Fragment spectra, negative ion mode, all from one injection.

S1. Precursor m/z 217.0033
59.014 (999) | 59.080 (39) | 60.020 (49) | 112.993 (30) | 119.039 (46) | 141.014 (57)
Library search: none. Ranked ion formulas (unconfirmed): C4H11O6P2- (49% of fragment height); C5H5N4O4S- (58% of fragment height). Top candidate: [M-H]- of C4H12O6P2. By mass alone: 59.014 C2H3O2-. Retention time: 541 s. Collision energy 35.

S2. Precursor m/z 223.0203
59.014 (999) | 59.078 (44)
Reads as salt cluster ion (C6H9O6Na2-). A better scan would help confirm this. Estimated probability 0.95. Retention time: 564 s. Collision energy 35.

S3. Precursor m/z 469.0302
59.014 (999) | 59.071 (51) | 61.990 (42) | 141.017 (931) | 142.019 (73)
Reads as salt cluster ion (C12H18O12Na5-). Estimated probability 0.61. Retention time: 526 s. Collision energy 35.

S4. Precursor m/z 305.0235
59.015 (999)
Reads as salt cluster ion (C8H12O8Na3-). Estimated probability 0.97. Retention time: 577 s. Collision energy 35.

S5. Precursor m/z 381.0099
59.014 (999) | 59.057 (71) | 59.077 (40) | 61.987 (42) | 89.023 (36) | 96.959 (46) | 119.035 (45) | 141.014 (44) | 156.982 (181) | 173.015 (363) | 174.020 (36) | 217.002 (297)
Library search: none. Ranked ion formulas (unconfirmed): C10H14N4O6PS2- (81% of fragment height). By mass alone: 59.014 C2H3O2-. Retention time: 520 s. Collision energy 35.

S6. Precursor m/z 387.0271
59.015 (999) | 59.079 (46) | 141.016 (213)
Reads as salt cluster ion (C10H15O10Na4-). Estimated probability 0.80. Retention time: 583 s. Collision energy 35.

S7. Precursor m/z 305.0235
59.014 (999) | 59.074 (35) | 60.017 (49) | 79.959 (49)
Reads as salt cluster ion (C8H12O8Na3-). Estimated probability 0.97. Retention time: 545 s. Collision energy 35.

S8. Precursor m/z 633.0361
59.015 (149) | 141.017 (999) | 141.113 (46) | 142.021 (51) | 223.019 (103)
Reads as salt cluster ion (C16H24O16Na7-). Estimated probability 0.83. Retention time: 634 s. Collision energy 35.

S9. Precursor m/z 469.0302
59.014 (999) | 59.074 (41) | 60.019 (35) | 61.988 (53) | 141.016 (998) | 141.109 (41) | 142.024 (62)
Reads as salt cluster ion (C12H18O12Na5-). Estimated probability 0.92. Retention time: 590 s. Collision energy 35.

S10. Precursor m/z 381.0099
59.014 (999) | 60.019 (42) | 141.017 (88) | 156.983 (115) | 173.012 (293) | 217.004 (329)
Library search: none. Ranked ion formulas (unconfirmed): C10H14N4O6PS2- (85% of fragment height). By mass alone: 59.014 C2H3O2-. Retention time: 587 s. Collision energy 35.

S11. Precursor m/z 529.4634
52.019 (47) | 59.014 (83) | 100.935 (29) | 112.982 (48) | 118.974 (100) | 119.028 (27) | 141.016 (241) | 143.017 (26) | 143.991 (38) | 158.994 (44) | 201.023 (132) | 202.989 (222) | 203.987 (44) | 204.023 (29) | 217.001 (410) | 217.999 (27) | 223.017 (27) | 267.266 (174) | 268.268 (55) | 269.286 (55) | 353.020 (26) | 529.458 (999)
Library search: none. Formula: undetermined. By mass alone: 59.014 C2H3O2-, 52.019 C3H2N-. Retention time: 562 s. Collision energy 35.

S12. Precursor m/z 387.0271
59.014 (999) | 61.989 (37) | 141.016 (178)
Reads as salt cluster ion (C10H15O10Na4-). Estimated probability 0.80. Retention time: 521 s. Collision energy 35.

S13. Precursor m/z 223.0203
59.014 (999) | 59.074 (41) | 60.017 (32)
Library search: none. Ranked ion formulas (unconfirmed): C5H7N2O8- (62% of fragment height); C7H12O4PS- (69% of fragment height). Retention time: 596 s. Collision energy 35.

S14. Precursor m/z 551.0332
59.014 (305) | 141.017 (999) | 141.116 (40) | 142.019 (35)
Reads as salt cluster ion (C14H21O14Na6-). Estimated probability 0.94. Retention time: 607 s. Collision energy 35.

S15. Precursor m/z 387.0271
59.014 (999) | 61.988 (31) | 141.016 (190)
Reads as salt cluster ion (C10H15O10Na4-). Estimated probability 0.80. Retention time: 552 s. Collision energy 35.

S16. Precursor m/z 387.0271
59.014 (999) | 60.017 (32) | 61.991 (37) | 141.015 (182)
Reads as salt cluster ion (C10H15O10Na4-). Estimated probability 0.80. Retention time: 615 s. Collision energy 35.

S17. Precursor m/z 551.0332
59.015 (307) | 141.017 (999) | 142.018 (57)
Reads as salt cluster ion (C14H21O14Na6-). Estimated probability 0.94. Retention time: 575 s. Collision energy 35.

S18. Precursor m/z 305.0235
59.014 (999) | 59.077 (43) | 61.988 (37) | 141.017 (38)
Reads as salt cluster ion (C8H12O8Na3-). Estimated probability 0.97. Retention time: 609 s. Collision energy 35.

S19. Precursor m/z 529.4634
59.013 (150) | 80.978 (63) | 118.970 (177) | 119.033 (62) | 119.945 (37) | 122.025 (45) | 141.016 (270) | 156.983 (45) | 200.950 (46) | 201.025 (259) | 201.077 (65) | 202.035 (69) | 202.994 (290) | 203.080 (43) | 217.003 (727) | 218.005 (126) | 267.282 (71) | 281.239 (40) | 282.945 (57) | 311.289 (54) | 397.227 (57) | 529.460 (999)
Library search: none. Formula: undetermined. By mass alone: 59.013 C2H3O2-. Retention time: 626 s. Collision energy 35.

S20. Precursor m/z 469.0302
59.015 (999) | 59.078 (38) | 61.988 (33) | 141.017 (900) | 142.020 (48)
Reads as salt cluster ion (C12H18O12Na5-). Estimated probability 0.92. Retention time: 621 s. Collision energy 35.

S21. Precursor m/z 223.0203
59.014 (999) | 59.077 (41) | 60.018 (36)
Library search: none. Ranked ion formulas (unconfirmed): C7H12O4PS- (57% of fragment height). Retention time: 628 s. Collision energy 35.

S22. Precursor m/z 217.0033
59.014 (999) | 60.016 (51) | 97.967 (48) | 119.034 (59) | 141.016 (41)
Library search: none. Ranked ion formulas (unconfirmed): C5H5N4O4S- (73% of fragment height); C4H11O6P2- (42% of fragment height). By mass alone: 59.014 C2H3O2-. Retention time: 572 s. Collision energy 35.

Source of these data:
Mass spectrometer: Agilent 6530 QTOF
Study design: Male mice were fed a low-fat diet, a high-fat diet, or a high-fat diet followed by reversal to low-fat diet. Serum metabolomes and lipidomes were profiled to test whether obesity and weight loss cause reversible metabolic changes.
Method: lipidomics, negative mode, reversed phase C18, Agilent 6530 QTOF
Run type: pooled QC
Sample: chromatography: Reversed phase; Agilent ZORBAX Eclipse Plus C18 (50 x 2.1mm,1.8um); sample source: Serum; material: Blood (serum)
Project: A multi-omic census reveals obesity-associated microRNA miR-let-7 as novel instigator of adipose mitochondrial dysfunction and of intergenerational metabolic decline.
